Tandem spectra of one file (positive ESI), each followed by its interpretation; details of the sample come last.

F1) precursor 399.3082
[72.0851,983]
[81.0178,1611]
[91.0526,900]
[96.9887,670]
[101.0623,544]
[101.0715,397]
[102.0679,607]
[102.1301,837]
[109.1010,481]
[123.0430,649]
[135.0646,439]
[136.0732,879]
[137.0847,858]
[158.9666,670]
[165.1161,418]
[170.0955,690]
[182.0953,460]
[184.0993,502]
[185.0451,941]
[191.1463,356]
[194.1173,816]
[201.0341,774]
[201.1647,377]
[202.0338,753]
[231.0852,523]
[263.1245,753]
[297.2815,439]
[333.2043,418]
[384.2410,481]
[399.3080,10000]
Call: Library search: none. No formula scored well. Low-mass fragments fit 109.1010 C8H13+, 101.0715 C4H9N2O+. RT = 1514 s

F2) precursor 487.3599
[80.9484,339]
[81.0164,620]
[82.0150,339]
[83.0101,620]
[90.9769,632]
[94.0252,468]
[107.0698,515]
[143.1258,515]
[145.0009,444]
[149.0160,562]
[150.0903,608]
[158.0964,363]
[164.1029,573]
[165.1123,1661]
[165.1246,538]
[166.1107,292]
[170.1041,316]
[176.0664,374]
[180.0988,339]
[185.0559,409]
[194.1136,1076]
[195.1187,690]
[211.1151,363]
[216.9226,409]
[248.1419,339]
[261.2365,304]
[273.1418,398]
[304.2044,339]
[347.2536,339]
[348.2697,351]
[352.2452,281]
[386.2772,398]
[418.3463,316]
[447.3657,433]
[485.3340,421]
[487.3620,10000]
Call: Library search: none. No formula scored well. Low-mass fragments fit 158.0964 C11H12N+, 107.0698 C4H11O3+. RT = 1489 s

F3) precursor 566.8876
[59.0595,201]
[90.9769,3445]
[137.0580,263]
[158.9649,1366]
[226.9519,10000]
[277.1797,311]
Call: Reads as inorganic or metal-containing ion. Estimated probability 0.80. RT = 1511 s

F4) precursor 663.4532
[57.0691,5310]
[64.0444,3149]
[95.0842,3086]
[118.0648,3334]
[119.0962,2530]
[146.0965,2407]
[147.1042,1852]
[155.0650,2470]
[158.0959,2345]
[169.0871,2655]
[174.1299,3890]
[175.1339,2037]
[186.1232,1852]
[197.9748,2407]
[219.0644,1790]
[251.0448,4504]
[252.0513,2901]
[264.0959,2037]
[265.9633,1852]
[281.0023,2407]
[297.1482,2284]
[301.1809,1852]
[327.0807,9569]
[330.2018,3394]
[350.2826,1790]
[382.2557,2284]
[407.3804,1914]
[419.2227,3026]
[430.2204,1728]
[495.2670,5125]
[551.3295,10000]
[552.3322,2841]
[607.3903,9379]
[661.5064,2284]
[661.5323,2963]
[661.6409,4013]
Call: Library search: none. No formula scored well. Losses from the precursor: C4H8 to 607.3903. Low-mass fragments fit 169.0871 C9H13O3+, 146.0965 C10H12N+, 118.0648 C8H8N+. RT = 1502 s

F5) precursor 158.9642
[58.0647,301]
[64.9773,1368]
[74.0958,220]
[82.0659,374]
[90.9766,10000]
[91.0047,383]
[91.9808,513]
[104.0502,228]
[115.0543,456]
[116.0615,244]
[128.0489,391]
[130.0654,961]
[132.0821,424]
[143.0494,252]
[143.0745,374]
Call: Reads as inorganic or metal-containing ion. Estimated probability 0.80. RT = 1513 s

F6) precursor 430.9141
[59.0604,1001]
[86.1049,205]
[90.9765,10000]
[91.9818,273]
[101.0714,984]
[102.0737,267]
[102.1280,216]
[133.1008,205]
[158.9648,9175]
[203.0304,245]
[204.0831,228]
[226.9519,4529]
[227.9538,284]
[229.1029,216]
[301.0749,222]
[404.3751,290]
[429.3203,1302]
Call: Reads as salt cluster ion (C6H6O12Na7+). Estimated probability 0.84. RT = 1491 s

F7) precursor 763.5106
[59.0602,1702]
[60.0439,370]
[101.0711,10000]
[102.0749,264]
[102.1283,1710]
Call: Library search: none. No formula scored well. Low-mass fragments fit 102.1283 C6H16N+, 101.0711 C4H9N2O+, 59.0602 C2H7N2+. RT = 1501 s

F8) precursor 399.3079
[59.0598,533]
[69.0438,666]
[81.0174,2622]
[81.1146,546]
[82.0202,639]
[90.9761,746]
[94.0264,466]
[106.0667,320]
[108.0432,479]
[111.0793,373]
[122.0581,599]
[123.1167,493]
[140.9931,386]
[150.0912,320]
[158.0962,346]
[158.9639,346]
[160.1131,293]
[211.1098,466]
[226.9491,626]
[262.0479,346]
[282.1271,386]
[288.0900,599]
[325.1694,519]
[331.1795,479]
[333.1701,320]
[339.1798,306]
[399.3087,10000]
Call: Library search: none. No formula scored well. Low-mass fragments fit 160.1131 C11H14N+, 158.0962 C11H12N+, 123.1167 C9H15+, 59.0598 C2H7N2+. RT = 1489 s

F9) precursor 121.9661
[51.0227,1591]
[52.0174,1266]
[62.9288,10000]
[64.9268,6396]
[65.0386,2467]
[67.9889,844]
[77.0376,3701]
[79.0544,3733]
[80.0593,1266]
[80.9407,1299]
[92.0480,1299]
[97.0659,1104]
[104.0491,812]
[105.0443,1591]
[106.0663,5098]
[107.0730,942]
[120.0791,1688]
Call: Reads as inorganic or metal-containing ion. A better scan would help confirm this. Estimated probability 0.78. RT = 1491 s

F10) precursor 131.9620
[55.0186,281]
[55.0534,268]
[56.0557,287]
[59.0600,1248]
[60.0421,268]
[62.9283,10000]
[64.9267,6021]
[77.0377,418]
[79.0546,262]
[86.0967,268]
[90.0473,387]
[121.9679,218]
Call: Reads as inorganic or metal-containing ion. Estimated probability 0.80. RT = 1511 s

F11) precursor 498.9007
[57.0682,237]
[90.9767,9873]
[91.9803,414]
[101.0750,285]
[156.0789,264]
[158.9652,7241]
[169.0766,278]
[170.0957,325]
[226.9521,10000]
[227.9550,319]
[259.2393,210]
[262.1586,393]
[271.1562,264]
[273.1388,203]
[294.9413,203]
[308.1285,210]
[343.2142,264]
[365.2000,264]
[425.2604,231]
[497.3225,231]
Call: Reads as salt cluster ion (C7H3O10F6Na6+). Estimated probability 0.96. RT = 1510 s

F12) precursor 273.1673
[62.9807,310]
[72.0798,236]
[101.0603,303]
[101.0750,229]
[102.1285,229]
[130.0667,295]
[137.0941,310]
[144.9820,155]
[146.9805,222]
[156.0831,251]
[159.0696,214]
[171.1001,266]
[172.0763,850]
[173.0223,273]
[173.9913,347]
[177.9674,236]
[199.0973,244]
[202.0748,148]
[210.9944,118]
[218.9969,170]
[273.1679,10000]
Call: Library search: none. No formula scored well. RT = 1498 s

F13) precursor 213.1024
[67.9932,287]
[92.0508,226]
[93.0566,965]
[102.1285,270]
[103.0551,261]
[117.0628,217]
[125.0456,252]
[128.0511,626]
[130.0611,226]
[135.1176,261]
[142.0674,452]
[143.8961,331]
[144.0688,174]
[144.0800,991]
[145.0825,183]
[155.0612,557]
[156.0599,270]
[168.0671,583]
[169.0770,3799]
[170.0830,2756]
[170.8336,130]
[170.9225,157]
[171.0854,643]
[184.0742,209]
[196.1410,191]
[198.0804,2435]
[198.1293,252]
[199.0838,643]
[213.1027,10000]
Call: Composition C13H13N2O+; not identified further. A better scan would help confirm this. RT = 1490 s

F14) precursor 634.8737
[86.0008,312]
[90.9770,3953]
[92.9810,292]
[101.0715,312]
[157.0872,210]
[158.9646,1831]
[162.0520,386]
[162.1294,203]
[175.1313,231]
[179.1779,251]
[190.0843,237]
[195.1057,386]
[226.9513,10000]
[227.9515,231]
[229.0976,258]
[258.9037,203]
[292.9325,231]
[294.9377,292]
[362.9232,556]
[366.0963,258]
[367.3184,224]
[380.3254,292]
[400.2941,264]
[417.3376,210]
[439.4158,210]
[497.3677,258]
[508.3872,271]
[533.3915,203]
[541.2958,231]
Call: Reads as inorganic or metal-containing ion. Estimated probability 0.80. RT = 1514 s

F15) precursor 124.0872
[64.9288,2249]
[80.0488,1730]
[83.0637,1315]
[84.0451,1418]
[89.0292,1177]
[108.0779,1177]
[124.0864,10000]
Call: Composition C6H10N3+; not identified further. A better scan would help confirm this. RT = 1495 s

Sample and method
Source: Pseudomonas aeruginosa
Instrument: timsTOF Pro
Medium: LB medium
Method: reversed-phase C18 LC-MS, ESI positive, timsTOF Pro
Time: grown to OD600 about 2
Extract: methanol
Material: bacterial cell pellet
Strain: isolate F1864
Study: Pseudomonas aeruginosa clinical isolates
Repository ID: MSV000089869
